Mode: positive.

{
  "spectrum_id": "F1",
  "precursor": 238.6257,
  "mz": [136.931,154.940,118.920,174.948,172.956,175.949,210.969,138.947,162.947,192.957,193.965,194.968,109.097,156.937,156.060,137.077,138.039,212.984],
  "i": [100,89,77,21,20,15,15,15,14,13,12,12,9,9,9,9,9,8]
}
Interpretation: Likely inorganic or metal-containing ion. A better scan would help confirm this. Confidence 0.74. Retention time: 6.4 min.

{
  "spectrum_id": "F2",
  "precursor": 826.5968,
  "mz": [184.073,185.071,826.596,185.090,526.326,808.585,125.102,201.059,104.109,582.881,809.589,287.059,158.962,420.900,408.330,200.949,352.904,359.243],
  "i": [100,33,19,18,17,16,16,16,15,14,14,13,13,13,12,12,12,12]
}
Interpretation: A weak lead: PC 38:4;O, C46H84NO9P, [M+H]+. Confidence 0.57. Retention time: 8.8 min.
Peaks:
104.109: C5H14NO+
184.073: C5H15NO4P+
359.243: C19H35O6+
526.326: C28H49NO6P+
808.585: C46H83NO8P+ (loss of H2O)
826.596: C46H85NO9P+ (precursor)

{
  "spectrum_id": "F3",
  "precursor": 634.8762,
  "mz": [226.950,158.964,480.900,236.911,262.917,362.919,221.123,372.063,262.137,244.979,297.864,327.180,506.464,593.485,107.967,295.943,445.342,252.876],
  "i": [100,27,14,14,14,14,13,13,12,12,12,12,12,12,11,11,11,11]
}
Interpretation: Likely inorganic or metal-containing ion. A better scan would help confirm this. Confidence 0.68. Retention time: 9.7 min.

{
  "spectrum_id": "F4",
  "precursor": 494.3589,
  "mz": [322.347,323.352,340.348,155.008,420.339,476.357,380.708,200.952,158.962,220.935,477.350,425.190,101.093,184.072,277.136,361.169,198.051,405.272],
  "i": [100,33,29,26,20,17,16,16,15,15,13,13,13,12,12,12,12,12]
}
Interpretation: Ion formula probably C25H53NO6P+. A better scan would help confirm this. Retention time: 7.6 min.

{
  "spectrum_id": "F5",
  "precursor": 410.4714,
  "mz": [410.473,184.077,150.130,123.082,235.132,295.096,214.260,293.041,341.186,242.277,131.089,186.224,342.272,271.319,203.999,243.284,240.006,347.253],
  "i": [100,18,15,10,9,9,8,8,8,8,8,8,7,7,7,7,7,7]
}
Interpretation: Ion formula probably C28H60N+. A better scan would help confirm this. Retention time: 8.6 min.

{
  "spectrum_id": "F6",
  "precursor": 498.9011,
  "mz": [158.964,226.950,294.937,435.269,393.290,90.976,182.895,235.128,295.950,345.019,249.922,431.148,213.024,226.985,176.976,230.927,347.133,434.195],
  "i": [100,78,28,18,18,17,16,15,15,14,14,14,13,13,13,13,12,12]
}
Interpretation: Likely inorganic or metal-containing ion. A better scan would help confirm this. Confidence 0.74. Retention time: 10.0 min.

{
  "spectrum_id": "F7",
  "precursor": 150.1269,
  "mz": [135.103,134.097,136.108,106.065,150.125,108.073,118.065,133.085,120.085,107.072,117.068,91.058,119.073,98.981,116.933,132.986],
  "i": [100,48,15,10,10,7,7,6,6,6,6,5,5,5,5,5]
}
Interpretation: Ion formula probably C10H16N+. A better scan would help confirm this. Confidence 0.74. Retention time: 2.7 min.
Peaks:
106.065: C7H8N+ (loss of C3H8)
134.097: C9H12N+ (loss of CH4)

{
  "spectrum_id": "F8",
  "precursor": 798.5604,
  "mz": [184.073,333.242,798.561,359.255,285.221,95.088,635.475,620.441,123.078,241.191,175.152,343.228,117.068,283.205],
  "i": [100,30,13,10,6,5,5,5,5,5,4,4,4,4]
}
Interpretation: Ion C44H81NO9P+, likely [M+H]+ of C44H80NO9P; structure open. Confidence 0.73. Retention time: 8.6 min.
Peaks:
117.068: C9H9+
184.073: C5H15NO4P+
285.221: C20H29O+
333.242: C21H33O3+
359.255: C23H35O3+
620.441: C36H63NO5P+

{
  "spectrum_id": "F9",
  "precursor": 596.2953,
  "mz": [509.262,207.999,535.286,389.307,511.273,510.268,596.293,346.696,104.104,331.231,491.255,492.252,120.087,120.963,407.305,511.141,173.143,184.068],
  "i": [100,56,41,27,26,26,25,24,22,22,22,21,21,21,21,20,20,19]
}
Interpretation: A weak lead: LPS 22:4, C28H48NO9P, [M+Na]+. A better scan would help confirm this. Confidence 0.50. Retention time: 6.5 min.

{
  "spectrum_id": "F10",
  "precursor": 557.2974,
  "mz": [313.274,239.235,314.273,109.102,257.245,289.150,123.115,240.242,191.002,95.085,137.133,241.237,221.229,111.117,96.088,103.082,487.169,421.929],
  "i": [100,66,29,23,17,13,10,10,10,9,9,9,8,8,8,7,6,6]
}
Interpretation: A weak lead: SQMG 16:0, C25H48O11S, [M+H]+. Confidence 0.62. Retention time: 6.3 min.
Peaks:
95.085: C7H11+
109.102: C8H13+
111.117: C8H15+
123.115: C9H15+
137.133: C10H17+
221.229: C16H29+
239.235: C16H31O+
257.245: C16H33O2+
313.274: C19H37O3+

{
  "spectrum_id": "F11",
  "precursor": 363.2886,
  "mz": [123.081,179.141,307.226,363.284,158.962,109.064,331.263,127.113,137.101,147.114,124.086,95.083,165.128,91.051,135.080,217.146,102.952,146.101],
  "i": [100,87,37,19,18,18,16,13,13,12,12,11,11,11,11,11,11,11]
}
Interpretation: Ion formula probably C23H39O3+. Confidence 0.69. Retention time: 9.0 min.
Peaks:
109.064: C7H9O+
123.081: C8H11O+
127.113: C8H15O+
135.080: C9H11O+
165.128: C11H17O+
179.141: C12H19O+
307.226: C19H31O3+ (loss of C4H8)
331.263: C22H35O2+ (loss of CH4O)

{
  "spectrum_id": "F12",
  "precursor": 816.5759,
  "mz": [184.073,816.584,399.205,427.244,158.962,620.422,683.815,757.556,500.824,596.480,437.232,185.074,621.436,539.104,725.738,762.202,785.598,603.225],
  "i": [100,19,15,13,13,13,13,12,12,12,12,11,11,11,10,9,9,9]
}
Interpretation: A weak lead: PC 36:3;O2, C44H82NO10P, [M+H]+. A better scan would help confirm this. Confidence 0.68. Retention time: 7.7 min.
Peaks:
184.073: C5H15NO4P+
620.422: C32H63NO8P+

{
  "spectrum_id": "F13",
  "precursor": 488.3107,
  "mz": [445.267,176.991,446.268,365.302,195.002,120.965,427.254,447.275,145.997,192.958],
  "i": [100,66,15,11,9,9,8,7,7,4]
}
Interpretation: A weak lead: LPE O-18:1, C23H48NO6P, [M+Na]+. Confidence 0.69. Retention time: 6.9 min.
Peaks:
145.997: C2H6NNaO3P+
176.991: C3H7NaO5P+
365.302: C21H42NaO3+
427.254: C21H41NaO5P+ (loss of C2H7NO)
445.267: C21H43NaO6P+ (loss of C2H5N)

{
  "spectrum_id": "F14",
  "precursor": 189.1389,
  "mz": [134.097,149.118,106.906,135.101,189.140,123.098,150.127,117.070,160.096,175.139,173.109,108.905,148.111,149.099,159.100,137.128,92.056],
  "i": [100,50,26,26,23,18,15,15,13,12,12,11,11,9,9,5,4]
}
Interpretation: Ion formula C12H17N2+; adduct and structure open. Retention time: 8.9 min.

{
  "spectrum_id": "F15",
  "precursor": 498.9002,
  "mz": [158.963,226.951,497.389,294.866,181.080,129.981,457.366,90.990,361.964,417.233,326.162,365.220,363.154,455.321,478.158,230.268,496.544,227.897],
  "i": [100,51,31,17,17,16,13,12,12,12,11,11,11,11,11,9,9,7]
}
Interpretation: Likely inorganic or metal-containing ion. A better scan would help confirm this. Confidence 0.75. Retention time: 9.9 min.

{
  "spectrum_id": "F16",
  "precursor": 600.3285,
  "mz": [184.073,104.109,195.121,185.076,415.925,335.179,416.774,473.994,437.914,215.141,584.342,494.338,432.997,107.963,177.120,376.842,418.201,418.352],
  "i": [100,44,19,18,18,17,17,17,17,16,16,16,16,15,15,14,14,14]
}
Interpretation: Ion formula probably C30H51NO9P+. Confidence 0.63. Retention time: 5.0 min.
Peaks:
104.109: C5H14NO+
184.073: C5H15NO4P+
195.121: C8H19O5+
215.141: C15H19O+
335.179: C19H28O3P+
418.201: C19H33NO7P+

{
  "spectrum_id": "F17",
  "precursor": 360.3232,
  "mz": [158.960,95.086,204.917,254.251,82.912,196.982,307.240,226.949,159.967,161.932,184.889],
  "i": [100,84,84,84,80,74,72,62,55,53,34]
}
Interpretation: Ion formula C22H43NNaO+; adduct and structure open. Another ion of the same compound would help confirm this. Much of the strong signal is not assigned to this ion. Retention time: 9.2 min.

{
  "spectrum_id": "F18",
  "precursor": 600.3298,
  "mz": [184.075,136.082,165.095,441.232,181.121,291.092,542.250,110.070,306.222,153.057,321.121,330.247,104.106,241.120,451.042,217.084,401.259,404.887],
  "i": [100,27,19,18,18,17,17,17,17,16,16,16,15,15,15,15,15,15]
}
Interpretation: Ion formula probably C30H51NO9P+. Confidence 0.57. Retention time: 5.1 min.
Peaks:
104.106: C5H14NO+
181.121: C11H17O2+
542.250: C26H41NO9P+ (loss of C4H10)

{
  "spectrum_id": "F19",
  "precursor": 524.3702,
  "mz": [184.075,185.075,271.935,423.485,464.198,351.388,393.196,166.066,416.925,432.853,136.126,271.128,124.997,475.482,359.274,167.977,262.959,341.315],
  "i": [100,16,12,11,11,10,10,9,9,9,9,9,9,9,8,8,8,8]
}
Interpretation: Ion formula probably C26H55NO7P+. Confidence 0.85. Retention time: 6.7 min.
Peaks:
166.066: C12H8N+
271.128: C10H24O6P+

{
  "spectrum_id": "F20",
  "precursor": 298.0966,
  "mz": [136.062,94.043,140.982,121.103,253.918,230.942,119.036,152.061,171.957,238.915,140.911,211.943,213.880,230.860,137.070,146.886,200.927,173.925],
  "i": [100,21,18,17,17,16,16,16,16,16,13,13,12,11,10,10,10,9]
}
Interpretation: Ion formula probably C11H16N5O3S+. Confidence 0.70. Retention time: 2.3 min.
Possible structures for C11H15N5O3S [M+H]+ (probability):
CSC1C(CO)OC(n2cnc3c(N)ncnc32)C1O (0.14)
CSC1C(O)C(CO)OC1n1cnc2c(N)ncnc21 (0.09)
5'-methylthioadenosine, CSCC1OC(n2cnc3c(N)ncnc32)C(O)C1O (0.04)
something else (0.73)
Peaks:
119.036: C5H3N4+
136.062: C5H6N5+
137.070: C7H9N2O+

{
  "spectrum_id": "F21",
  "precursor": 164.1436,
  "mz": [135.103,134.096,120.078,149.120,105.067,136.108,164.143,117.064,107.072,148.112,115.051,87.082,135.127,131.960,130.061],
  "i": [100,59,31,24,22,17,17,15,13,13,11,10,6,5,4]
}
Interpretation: Ion C11H18N+, likely [M+H]+ of C11H17N; structure open. A better scan would help confirm this. Confidence 0.80. Retention time: 7.8 min.
Possible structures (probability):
ethyl-dimethyl-(4-methylphenyl)azanium, CC[N+](C)(C)c1ccc(C)cc1 as [M]+ (0.05)
N-ethyl-N,2,6-trimethylaniline, CCN(C)c1c(C)cccc1C as [M+H]+ (0.05)
2-butan-2-yl-4,5-dimethylpyridine, CCC(C)c1cc(C)c(C)cn1 as [M+H]+ (0.03)
something else (0.87)
Peaks:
134.096: C9H12N+ (loss of C2H6)
148.112: C10H14N+ (loss of CH4)
164.143: C11H18N+ (precursor)

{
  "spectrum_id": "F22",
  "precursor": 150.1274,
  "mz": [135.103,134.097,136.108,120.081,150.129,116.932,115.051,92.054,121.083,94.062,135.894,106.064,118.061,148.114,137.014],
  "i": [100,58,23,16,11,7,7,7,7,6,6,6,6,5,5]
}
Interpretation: Ion formula probably C10H16N+. A better scan would help confirm this. Confidence 0.82. Retention time: 2.7 min.
Peaks:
106.064: C7H8N+ (loss of C3H8)
120.081: C8H10N+ (loss of C2H6)
134.097: C9H12N+ (loss of CH4)
150.129: C10H16N+ (precursor)

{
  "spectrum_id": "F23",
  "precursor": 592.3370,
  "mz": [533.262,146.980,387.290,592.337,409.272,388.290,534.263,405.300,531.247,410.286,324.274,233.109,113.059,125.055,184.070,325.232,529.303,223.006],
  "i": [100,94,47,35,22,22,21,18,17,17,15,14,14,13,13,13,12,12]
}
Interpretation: Ion formula probably C30H52NNaO7P+. Confidence 0.57. Retention time: 6.2 min.
Peaks:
113.059: C6H9O2+
146.980: C2H5NaO4P+
529.303: C29H47NaO5P+ (loss of CH5NO2)
533.262: C27H43NaO7P+ (loss of C3H9N)
592.337: C30H52NNaO7P+ (precursor)

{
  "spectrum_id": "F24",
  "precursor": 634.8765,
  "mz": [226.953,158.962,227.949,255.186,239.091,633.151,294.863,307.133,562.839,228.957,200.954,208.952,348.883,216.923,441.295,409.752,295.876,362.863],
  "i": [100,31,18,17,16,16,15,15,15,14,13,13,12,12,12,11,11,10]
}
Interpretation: Likely inorganic or metal-containing ion. A better scan would help confirm this. Confidence 0.74. Retention time: 9.7 min.

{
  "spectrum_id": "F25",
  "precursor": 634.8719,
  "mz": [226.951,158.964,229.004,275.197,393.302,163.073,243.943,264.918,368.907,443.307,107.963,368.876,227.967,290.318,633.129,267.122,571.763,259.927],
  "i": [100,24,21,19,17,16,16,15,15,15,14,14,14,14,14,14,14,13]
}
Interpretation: Likely inorganic or metal-containing ion. A better scan would help confirm this. Confidence 0.74. Retention time: 9.7 min.

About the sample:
Organism: Acropora yongei
Instrument: maXis
Sample: method: C18 UPLC, positive ESI, maXis Q-TOF; material: coral tissue extract; extract: 70% methanol
Dataset: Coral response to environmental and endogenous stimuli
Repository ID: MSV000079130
